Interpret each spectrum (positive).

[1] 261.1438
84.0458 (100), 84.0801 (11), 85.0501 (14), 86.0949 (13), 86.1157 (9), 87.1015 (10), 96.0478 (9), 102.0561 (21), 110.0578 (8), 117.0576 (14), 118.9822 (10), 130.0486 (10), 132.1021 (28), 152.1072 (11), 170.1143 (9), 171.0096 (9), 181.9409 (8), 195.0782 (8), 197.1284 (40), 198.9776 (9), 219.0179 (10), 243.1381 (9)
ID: Likely formula C11H20N2O5 ([M+H]+, ion C11H21N2O5+). tR 1.7 min.

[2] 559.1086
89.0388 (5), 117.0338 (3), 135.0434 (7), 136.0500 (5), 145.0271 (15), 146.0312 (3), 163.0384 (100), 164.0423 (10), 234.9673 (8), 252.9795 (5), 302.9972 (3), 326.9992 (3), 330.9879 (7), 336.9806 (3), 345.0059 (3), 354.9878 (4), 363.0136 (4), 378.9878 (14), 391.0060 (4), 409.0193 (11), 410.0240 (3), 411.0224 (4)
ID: Ion formula probably C26H23O14+. tR 4.2 min.
Assigned peaks: 89.0388 = C7H5+; 135.0434 = C8H7O2+; 145.0271 = C9H5O2+; 163.0384 = C9H7O3+

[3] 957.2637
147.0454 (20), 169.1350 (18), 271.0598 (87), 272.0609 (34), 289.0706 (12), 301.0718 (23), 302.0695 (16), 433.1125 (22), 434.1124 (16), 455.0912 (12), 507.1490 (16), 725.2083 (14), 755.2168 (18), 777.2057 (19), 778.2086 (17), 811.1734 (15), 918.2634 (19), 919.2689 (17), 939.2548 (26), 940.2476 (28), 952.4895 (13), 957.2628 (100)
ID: Precursor loses H2O to 939.2548, C6H12O6 to 777.2057. No confident formula. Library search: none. tR 5.1 min.

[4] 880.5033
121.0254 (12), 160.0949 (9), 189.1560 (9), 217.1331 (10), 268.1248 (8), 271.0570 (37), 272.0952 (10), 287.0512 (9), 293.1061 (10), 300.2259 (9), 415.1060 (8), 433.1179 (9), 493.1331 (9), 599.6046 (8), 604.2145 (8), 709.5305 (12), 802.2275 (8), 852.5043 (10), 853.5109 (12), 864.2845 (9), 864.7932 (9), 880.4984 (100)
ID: Precursor loses CO to 852.5043. No confident formula. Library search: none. tR 6.0 min.

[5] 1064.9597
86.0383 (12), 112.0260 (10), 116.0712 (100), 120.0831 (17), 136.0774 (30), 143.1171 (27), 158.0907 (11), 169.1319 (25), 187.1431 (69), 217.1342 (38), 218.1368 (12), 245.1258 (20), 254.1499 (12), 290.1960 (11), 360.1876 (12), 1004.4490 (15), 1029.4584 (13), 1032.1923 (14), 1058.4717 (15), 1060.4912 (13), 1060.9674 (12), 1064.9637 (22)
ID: Ion formula probably C69H126NO6+. Some main peaks are unassigned, so the spectrum may be mixed. tR 6.4 min.

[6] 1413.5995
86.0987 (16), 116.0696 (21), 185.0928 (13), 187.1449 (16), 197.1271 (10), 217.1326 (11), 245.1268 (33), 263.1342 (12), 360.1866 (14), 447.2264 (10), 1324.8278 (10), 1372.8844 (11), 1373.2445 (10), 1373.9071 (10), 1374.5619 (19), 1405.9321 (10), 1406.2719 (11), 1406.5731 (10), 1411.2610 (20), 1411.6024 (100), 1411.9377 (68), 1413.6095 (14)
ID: Small ions: 116.0696 C5H10NO2+. No confident formula. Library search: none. tR 6.4 min.

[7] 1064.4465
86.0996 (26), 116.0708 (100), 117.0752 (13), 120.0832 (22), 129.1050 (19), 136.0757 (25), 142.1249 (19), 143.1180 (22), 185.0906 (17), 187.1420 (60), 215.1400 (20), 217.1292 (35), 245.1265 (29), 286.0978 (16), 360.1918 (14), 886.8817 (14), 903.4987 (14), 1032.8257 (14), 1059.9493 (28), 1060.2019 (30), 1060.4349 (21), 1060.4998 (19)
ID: Small ions: 116.0708 C5H10NO2+. No confident formula. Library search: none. tR 6.4 min.

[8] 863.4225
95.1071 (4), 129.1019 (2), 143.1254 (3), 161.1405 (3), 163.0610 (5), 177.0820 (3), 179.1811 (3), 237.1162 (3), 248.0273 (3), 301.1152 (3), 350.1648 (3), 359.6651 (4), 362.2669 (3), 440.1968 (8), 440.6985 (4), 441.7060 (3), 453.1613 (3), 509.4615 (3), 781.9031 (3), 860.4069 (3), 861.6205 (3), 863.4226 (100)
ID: Small ions: 161.1405 C6H17N4O+. No confident formula. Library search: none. tR 7.9 min.

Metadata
Source: Solanum tuberosum
Mass spectrometer: maXis Impact
Material: potato tuber
Strain: All Red
Method: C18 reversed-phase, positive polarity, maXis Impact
Flesh color: Red
Treatment: raw (unprocessed)
Dataset: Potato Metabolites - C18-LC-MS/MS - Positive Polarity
